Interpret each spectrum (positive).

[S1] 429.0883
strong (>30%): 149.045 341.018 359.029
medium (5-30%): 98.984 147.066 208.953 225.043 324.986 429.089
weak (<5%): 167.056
Reads as siloxane background ion. Elutes at 1618 s.

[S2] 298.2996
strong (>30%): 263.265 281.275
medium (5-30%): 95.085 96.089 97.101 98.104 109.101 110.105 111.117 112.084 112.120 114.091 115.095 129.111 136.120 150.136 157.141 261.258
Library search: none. No formula scored well. Small ions: 97.101 C7H13+, 95.085 C7H11+. Elutes at 1627 s.

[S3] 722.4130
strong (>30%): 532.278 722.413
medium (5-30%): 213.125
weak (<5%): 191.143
Tentatively Antioxidant TH-1790, Cc1cc(C(C)(C)C)c(O)c(C)c1Cn1c(=O)n(Cc2c(C)cc(C(C)(C)C)c(O)c2C)c(=O)n(Cc2c(C)cc(C(C)(C)C)c(O)c2C)c1=O (C42H57N3O6, [M+Na]+). Likely class: Benzene and substituted derivatives. Elutes at 1813 s.
Peaks:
191.143 = C13H19O+
213.125 = C13H18NaO+
532.278 = C29H39N3NaO5+
722.413 = precursor
Ranked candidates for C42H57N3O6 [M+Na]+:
Antioxidant TH-1790, Cc1cc(C(C)(C)C)c(O)c(C)c1Cn1c(=O)n(Cc2c(C)cc(C(C)(C)C)c(O)c2C)c(=O)n(Cc2c(C)cc(C(C)(C)C)c(O)c2C)c1=O 0.57
CCc1cc(Cn2c(=O)n(Cc3cc(CC)c(O)c(C(C)(C)C)c3)c(=O)n(Cc3cc(CC)c(O)c(C(C)(C)C)c3)c2=O)cc(C(C)(C)C)c1O 0.04
CC(C)c1cc(Cn2c(=O)n(Cc3cc(C(C)C)c(O)c(C(C)C)c3)c(=O)n(Cc3cc(C(C)C)c(O)c(C(C)C)c3)c2=O)cc(C(C)C)c1O 0.04
none of these 0.35

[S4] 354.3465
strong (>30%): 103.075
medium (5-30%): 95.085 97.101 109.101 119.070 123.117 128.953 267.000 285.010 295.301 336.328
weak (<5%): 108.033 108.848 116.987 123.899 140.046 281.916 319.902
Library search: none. No formula scored well. Small ions: 123.117 C9H15+, 119.070 C5H11O3+, 109.101 C8H13+, 103.075 C5H11O2+, 97.101 C7H13+, 95.085 C7H11+. Elutes at 1649 s.

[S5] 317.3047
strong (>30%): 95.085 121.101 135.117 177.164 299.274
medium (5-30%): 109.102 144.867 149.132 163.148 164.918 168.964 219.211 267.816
Composition C19H41O3+; not identified further. Elutes at 1731 s.
Peaks:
95.085 = C7H11+
109.102 = C8H13+
121.101 = C9H13+
135.117 = C10H15+
149.132 = C11H17+
163.148 = C12H19+
219.211 = C16H27+ (loss of C3H14O3)

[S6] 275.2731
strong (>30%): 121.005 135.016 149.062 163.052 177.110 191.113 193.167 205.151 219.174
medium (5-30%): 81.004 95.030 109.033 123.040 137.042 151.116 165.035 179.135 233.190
Composition C20H35+; not identified further. This scan alone may not settle the call. Much of the strong signal is not assigned to this ion. Elutes at 1809 s.

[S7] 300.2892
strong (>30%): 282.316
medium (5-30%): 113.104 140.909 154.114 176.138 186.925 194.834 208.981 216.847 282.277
Composition C18H38NO2+; not identified further. Elutes at 1689 s.

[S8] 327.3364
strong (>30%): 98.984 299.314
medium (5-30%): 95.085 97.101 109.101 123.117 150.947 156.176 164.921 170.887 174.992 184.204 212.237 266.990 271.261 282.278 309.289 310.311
Best ion formula, uncertain: C20H43N2O+. Another ion of the same compound would help confirm this. Elutes at 1654 s.

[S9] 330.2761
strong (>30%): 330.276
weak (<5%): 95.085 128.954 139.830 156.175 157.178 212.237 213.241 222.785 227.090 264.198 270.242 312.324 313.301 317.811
Composition C20H37NNaO+; not identified further. Another ion of the same compound would help confirm this. Elutes at 1672 s.

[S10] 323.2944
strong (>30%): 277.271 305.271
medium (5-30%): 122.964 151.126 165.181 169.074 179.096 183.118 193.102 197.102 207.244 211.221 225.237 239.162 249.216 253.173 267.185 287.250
Composition C21H39O2+; not identified further. This scan alone may not settle the call. Much of the strong signal is not assigned to this ion. Elutes at 1668 s.

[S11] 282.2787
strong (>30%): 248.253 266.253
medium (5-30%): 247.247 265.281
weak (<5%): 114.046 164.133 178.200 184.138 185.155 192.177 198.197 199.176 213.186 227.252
Best ion formula, uncertain: C18H36NO+. This scan alone may not settle the call. Much of the strong signal is not assigned to this ion. Elutes at 1694 s.

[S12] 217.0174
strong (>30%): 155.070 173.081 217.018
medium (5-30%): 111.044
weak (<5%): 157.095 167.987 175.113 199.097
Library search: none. No formula scored well. Small ions: 111.044 C6H7O2+. Elutes at 1756 s.

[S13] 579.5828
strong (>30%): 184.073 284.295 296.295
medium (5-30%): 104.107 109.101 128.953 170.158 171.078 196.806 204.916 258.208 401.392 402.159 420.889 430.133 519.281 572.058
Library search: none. No formula scored well. Small ions: 109.101 C8H13+, 104.107 C5H14NO+. Elutes at 1786 s.

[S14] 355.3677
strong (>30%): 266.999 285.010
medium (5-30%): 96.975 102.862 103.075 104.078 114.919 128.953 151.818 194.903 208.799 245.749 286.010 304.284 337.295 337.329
Reads as siloxane background ion. Elutes at 1809 s.

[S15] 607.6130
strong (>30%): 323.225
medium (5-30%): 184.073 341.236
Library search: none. Formula candidates: C39H79N2O2+, score 0.30. Elutes at 1850 s.

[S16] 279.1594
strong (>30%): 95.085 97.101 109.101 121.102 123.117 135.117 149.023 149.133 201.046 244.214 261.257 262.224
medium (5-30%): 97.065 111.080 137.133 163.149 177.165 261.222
C16H23O4+; most likely C16H22O4 as [M+H]+. No structure assigned. Likely class: Benzene and substituted derivatives. Elutes at 1739 s.
Peaks:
95.085 = C7H11+
97.065 = C6H9O+
97.101 = C7H13+
109.101 = C8H13+
111.080 = C7H11O+
121.102 = C9H13+
123.117 = C9H15+
135.117 = C10H15+
137.133 = C10H17+
149.023 = C8H5O3+
149.133 = C11H17+
163.149 = C12H19+
Ranked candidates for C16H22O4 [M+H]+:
Dibutyl phthalate, CCCCOC(=O)c1ccccc1C(=O)OCCCC 0.30
Diisobutyl phthalate, CC(C)COC(=O)c1ccccc1C(=O)OCC(C)C 0.11
MEHP, CCCCC(CC)COC(=O)c1ccccc1C(=O)O 0.05
none of these 0.54

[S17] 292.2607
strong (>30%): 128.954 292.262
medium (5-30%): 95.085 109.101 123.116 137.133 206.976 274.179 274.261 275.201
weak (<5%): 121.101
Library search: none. No formula scored well. Elutes at 1675 s.

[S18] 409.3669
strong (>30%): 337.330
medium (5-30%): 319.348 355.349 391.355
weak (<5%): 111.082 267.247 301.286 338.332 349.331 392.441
Composition C26H49O3+; not identified further. This scan alone may not settle the call. Much of the strong signal is not assigned to this ion. Elutes at 1779 s.

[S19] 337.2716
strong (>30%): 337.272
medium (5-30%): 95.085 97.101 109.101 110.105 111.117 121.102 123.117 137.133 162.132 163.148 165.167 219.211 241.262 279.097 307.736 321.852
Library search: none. No formula scored well. Small ions: 163.148 C12H19+, 123.117 C9H15+, 121.102 C9H13+, 111.117 C8H15+, 109.101 C8H13+, 97.101 C7H13+, 95.085 C7H11+. Elutes at 1705 s.

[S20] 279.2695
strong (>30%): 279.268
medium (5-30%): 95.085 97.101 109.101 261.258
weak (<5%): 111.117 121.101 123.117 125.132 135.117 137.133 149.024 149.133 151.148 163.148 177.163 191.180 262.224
A weak lead: FA 19:1, C19H36O2, [M+H-H2O]+. Elutes at 1604 s.
Peaks:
95.085 = C7H11+
97.101 = C7H13+
109.101 = C8H13+
111.117 = C8H15+
121.101 = C9H13+
123.117 = C9H15+
125.132 = C9H17+
135.117 = C10H15+
137.133 = C10H17+
149.133 = C11H17+
151.148 = C11H19+
163.148 = C12H19+
177.163 = C13H21+
191.180 = C14H23+ (loss of C5H12O)
261.258 = C19H33+ (loss of H2O)
279.268 = precursor

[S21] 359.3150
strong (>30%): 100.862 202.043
Best ion formula, uncertain: C21H43O4+. This scan alone may not settle the call. Elutes at 1838 s.

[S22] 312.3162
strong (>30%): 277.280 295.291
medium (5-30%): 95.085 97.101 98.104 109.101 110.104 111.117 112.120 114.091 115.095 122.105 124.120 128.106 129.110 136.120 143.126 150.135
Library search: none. No formula scored well. Precursor loses NH3 to 295.291, H2O + NH3 to 277.280. Small ions: 111.117 C8H15+, 109.101 C8H13+, 97.101 C7H13+, 95.085 C7H11+. Elutes at 1804 s.

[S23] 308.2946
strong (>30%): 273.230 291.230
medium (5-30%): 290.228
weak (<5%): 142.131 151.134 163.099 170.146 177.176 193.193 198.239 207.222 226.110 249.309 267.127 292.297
Composition C20H38NO+; not identified further. This scan alone may not settle the call. Much of the strong signal is not assigned to this ion. Elutes at 1737 s.

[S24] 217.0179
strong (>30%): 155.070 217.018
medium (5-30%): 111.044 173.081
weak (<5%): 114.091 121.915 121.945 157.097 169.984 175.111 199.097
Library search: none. No formula scored well. Small ions: 111.044 C6H7O2+. Elutes at 1861 s.

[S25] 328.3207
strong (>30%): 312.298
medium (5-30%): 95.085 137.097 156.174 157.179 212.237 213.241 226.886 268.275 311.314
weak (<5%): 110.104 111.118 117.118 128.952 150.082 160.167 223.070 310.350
Best ion formula, uncertain: C20H42NO2+. Elutes at 1679 s.

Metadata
Organism: Homo sapiens
Mass spectrometer: LTQ Orbitrap Velos
Preparation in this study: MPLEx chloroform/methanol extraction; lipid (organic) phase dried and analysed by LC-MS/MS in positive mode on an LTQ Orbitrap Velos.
Method: lipidomics, positive mode
Time: 7 hours
Material: Calu-3 2B4 cells
Treatment: MERS-CoV delta35 mutant infection
Study: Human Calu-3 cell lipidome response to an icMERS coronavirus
